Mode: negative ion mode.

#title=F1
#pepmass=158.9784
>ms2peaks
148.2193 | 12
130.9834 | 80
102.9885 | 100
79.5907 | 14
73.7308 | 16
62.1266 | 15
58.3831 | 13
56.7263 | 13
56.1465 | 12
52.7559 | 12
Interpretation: Reads as magnesium adduct ion (MgC3H3O6-). This scan alone may not settle the call. tR 13.7 min. Energy setting: 35.

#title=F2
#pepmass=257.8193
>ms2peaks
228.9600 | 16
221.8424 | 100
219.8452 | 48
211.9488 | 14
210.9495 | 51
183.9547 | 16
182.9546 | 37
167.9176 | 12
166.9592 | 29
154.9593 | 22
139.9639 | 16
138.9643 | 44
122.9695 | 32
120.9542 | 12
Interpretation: Reads as inorganic or metal-containing ion. tR 13.7 min. Energy setting: 35.

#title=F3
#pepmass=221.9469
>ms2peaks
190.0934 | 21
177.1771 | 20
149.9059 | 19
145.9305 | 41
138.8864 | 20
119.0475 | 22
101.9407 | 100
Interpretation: Reads as inorganic or metal-containing ion. tR 13.7 min. Energy setting: 35.

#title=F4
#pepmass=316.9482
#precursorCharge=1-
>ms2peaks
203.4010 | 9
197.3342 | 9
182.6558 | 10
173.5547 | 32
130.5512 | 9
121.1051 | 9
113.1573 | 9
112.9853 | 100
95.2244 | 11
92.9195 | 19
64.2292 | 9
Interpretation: Reads as inorganic or metal-containing ion. This scan alone may not settle the call. tR 13.7 min. Energy setting: 35.

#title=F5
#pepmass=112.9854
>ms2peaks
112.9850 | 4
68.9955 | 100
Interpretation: [M-H]- of C2HF3O2, probably Trifluoroacetic acid, O=C(O)C(F)(F)F. Class: Carboxylic acids and derivatives. tR 13.7 min. Energy setting: 35.
Peak assignments: 112.9850 C2F3O2- precursor; 68.9955 CF3-
Ranked candidates for C2HF3O2 [M-H]-: Trifluoroacetic acid, O=C(O)C(F)(F)F: 0.81; not listed: 0.19

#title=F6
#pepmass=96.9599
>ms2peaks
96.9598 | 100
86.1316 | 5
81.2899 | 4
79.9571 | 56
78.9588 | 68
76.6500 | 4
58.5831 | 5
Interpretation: Reads as inorganic or metal-containing ion. This scan alone may not settle the call. tR 13.7 min. Energy setting: 35.

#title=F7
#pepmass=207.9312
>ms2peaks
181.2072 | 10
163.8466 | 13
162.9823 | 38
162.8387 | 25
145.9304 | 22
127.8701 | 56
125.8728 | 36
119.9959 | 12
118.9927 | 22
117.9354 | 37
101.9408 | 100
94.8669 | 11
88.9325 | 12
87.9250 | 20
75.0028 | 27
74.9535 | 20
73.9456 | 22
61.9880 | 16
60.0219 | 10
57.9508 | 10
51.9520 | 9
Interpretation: Reads as inorganic or metal-containing ion. tR 13.7 min. Energy setting: 35.

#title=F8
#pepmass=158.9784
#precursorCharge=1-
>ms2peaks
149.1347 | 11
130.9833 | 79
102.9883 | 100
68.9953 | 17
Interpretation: Reads as magnesium adduct ion (MgC3H3O6-). This scan alone may not settle the call. tR 13.8 min. Energy setting: 35.

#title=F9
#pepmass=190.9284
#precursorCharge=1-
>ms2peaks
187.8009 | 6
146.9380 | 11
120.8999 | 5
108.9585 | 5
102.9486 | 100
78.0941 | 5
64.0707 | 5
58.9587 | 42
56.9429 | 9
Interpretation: Reads as inorganic or metal-containing ion. tR 13.8 min. Energy setting: 35.

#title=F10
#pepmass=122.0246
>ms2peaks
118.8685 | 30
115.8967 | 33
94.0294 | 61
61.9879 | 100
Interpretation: Best ion formula, uncertain: C6H4NO2-. This scan alone may not settle the call. Some main peaks are unassigned, so the spectrum may be mixed. tR 13.8 min. Energy setting: 35.

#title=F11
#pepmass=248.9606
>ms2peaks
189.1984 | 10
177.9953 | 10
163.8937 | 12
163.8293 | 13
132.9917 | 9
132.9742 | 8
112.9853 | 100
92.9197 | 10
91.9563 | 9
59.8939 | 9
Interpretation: Reads as inorganic or metal-containing ion. tR 13.8 min. Energy setting: 35.

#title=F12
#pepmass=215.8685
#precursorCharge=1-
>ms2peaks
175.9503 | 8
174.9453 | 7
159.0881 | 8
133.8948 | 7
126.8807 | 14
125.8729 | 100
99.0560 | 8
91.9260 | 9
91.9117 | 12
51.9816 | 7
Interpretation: Reads as inorganic or metal-containing ion. tR 13.8 min. Energy setting: 35.

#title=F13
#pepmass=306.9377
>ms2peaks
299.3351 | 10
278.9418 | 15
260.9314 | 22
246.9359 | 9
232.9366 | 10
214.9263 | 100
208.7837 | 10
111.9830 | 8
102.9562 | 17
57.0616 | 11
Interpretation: Reads as inorganic or metal-containing ion. tR 13.8 min. Energy setting: 35.

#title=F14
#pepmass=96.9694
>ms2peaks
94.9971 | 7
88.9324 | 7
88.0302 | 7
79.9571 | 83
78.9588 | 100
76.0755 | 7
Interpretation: Reads as inorganic or metal-containing ion. The spectrum may be mixed. tR 13.8 min. Energy setting: 35.

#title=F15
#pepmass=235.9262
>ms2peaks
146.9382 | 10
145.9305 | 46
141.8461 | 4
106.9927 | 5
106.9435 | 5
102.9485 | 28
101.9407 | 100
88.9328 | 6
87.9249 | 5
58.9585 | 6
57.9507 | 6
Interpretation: Reads as inorganic or metal-containing ion. tR 13.8 min. Energy setting: 35.

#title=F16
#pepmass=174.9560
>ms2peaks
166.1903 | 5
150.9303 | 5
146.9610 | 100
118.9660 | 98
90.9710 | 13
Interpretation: Reads as calcium adduct ion (CaC3H3O6-). tR 13.8 min. Energy setting: 35.

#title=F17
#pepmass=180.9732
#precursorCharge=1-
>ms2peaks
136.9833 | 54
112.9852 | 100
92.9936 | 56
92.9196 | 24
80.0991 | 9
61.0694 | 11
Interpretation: Reads as inorganic or metal-containing ion. tR 13.8 min. Energy setting: 35.

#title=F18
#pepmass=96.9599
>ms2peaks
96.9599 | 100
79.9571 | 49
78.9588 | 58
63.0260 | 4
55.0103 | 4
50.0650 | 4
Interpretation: Reads as inorganic or metal-containing ion. This scan alone may not settle the call. tR 13.8 min. Energy setting: 35.

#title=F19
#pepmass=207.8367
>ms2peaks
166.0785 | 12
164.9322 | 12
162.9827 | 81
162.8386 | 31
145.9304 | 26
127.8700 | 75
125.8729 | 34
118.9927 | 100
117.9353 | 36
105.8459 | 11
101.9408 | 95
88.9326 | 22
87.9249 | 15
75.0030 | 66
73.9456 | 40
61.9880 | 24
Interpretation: Reads as inorganic or metal-containing ion. The spectrum may be mixed. tR 13.8 min. Energy setting: 35.

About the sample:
Organism or sample type: Vibrio cholerae
Instrument: Thermo Fusion Orbitrap
Material: bacterial cells
Strain: N16961 background
Method: rp neg
Study: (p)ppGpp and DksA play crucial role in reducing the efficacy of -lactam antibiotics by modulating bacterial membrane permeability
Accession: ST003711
